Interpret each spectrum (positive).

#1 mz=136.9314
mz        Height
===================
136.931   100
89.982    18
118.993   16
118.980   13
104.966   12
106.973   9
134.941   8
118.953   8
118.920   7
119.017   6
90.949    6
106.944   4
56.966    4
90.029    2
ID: Mass differences fit H2O to 118.920, HPO3 to 56.966. Formula: undetermined. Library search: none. RT 10.8 min.

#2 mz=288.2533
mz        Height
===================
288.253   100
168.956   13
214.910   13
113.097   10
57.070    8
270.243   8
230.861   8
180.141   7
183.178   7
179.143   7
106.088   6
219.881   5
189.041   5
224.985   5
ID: Best ion formula, uncertain: C16H34NO3+. RT 10.9 min.

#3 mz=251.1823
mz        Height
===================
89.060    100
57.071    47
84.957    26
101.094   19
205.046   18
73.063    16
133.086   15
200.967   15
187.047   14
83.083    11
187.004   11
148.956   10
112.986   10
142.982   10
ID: Formula: undetermined. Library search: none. RT 10.9 min.

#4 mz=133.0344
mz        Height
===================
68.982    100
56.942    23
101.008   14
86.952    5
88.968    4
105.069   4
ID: Reads as magnesium adduct ion (MgC3H9O4+). RT 11.3 min.

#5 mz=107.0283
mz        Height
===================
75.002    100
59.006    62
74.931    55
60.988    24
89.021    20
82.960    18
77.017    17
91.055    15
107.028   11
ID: Mass differences fit CH2O to 77.017, CH4O to 75.002. Formula: undetermined. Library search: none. RT 11.3 min.

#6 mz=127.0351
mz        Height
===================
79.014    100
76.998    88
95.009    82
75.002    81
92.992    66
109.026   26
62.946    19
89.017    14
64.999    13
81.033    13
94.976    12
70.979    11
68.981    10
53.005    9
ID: Reads as magnesium adduct ion (MgC3H7N2O2+). RT 11.3 min.

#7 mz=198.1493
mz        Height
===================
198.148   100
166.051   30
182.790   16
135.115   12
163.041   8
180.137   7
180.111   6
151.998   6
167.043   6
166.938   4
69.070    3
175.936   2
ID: Ion formula C11H20NO2+; adduct and structure open. This scan alone may not settle the call. RT 11.3 min.

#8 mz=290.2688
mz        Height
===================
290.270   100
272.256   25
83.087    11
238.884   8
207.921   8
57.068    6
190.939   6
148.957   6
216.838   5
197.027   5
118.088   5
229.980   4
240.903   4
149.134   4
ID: Best ion formula, uncertain: C16H36NO3+. This scan alone may not settle the call. RT 11.3 min.

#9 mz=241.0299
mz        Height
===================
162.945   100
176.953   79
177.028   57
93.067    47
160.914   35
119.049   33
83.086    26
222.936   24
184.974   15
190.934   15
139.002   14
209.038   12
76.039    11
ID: Formula: undetermined. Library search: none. RT 11.4 min.

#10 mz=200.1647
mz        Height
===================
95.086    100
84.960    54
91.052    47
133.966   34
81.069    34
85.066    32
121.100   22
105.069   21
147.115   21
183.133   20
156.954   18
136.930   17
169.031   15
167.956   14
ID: Ion formula C11H22NO2+; adduct and structure open. Much of the strong signal is not assigned to this ion. RT 11.4 min.

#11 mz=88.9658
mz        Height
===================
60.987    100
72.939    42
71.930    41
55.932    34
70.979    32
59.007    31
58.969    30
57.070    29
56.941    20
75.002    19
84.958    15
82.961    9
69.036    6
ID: Reads as inorganic or metal-containing ion. RT 11.4 min.

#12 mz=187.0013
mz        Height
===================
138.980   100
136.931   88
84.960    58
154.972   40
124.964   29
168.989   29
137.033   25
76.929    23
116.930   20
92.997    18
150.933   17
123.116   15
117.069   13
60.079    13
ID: Reads as inorganic or metal-containing ion. RT 11.4 min.

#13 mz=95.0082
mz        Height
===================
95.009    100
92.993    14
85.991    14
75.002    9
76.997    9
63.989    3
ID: Mass differences fit H2O to 76.997, HF to 75.002. Formula: undetermined. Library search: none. RT 11.4 min.

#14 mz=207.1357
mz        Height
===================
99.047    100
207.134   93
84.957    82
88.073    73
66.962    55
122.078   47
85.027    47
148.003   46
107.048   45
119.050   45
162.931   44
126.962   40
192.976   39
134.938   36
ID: Best ion formula, uncertain: C11H20NaO2+. Another ion of the same compound would help confirm this. Much of the strong signal is not assigned to this ion. RT 11.4 min.

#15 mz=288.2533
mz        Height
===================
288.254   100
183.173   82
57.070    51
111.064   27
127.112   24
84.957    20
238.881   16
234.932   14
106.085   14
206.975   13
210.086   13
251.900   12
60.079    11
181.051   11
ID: Best ion formula, uncertain: C16H34NO3+. RT 11.5 min.

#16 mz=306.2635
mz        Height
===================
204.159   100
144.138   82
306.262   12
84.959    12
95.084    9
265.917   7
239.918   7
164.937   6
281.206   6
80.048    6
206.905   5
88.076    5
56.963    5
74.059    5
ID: Best ion formula, uncertain: C16H36NO4+. Another ion of the same compound would help confirm this. RT 11.5 min.
Fragment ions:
- 306.262 = precursor
- 204.159 = C10H22NO3+
- 144.138 = C8H18NO+
- 88.076 = C4H10NO+
- 80.048 = C5H6N+
- 74.059 = C3H8NO+

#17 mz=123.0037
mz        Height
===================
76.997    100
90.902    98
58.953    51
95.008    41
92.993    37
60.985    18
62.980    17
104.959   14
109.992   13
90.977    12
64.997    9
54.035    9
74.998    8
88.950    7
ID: Reads as inorganic or metal-containing ion. This scan alone may not settle the call. RT 11.5 min.

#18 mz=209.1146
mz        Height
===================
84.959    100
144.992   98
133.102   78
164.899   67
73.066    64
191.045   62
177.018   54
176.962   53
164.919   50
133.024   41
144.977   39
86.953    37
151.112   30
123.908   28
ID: Formula: undetermined. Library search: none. RT 11.5 min.

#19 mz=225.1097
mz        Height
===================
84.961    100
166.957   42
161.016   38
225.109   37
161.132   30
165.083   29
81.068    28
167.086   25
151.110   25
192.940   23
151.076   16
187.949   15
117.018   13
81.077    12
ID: Mass differences fit C2H2O3 to 151.110. Formula: undetermined. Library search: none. RT 11.6 min.

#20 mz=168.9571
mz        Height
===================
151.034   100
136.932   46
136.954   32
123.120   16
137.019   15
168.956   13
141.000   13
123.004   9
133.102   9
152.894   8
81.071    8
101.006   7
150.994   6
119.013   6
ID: Mass differences fit CH4O to 136.932. Formula: undetermined. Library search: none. RT 11.6 min.

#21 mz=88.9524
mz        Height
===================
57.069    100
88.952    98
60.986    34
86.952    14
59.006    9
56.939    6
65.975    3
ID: Reads as inorganic or metal-containing ion. RT 11.6 min.

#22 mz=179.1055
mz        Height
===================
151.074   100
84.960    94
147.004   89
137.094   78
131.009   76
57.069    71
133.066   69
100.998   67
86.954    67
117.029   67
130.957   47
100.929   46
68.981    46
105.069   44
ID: Mass differences fit C2H4 to 151.074, C2H2O to 137.094. Formula: undetermined. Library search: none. RT 11.7 min.

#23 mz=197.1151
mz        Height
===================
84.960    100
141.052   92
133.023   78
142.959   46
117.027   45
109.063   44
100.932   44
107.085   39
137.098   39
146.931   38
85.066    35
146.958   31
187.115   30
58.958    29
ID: Mass differences fit C4H8 to 141.052. Formula: undetermined. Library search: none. RT 11.8 min.

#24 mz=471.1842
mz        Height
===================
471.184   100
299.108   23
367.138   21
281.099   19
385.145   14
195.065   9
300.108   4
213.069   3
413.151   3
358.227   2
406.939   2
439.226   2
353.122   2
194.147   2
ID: [M+Na]+ of C20H32O11, probably CC(O)CC(=O)OC(C)CC(=O)OC(C)CC(=O)OC(C)CC(=O)OC(C)CC(=O)O. RT 11.8 min.
Possible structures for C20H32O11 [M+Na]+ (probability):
- CC(O)CC(=O)OC(C)CC(=O)OC(C)CC(=O)OC(C)CC(=O)OC(C)CC(=O)O, p=75%
- not listed, p=25%
Fragment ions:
- 471.184 = precursor
- 385.145 = C16H26NaO9+ (C4H6O2 lost)
- 299.108 = C12H20NaO7+

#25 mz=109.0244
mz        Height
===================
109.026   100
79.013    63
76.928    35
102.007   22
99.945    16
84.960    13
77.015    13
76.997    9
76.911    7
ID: Mass differences fit CH2O to 79.013, CH4O to 76.997. Formula: undetermined. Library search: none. RT 11.9 min.

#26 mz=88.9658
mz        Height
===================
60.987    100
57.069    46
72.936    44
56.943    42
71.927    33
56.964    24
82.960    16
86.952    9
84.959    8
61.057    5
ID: Reads as inorganic or metal-containing ion. RT 11.9 min.

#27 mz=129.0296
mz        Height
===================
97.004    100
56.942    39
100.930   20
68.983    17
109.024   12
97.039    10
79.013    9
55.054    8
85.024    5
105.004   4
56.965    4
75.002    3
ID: Mass differences fit HF to 109.024, CH4O to 97.004. Formula: undetermined. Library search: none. RT 11.9 min.

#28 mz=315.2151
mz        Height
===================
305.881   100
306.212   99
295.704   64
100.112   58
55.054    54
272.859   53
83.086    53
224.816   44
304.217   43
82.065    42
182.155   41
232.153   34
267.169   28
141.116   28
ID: Formula: undetermined. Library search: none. RT 12.0 min.

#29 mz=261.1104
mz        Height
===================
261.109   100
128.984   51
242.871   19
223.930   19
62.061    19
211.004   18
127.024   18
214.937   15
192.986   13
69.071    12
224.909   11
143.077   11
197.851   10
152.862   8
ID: Formula: undetermined. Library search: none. RT 12.0 min.

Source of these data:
MS platform: 6545 Q-TOF LC/MS
Run details: run type: blank
Data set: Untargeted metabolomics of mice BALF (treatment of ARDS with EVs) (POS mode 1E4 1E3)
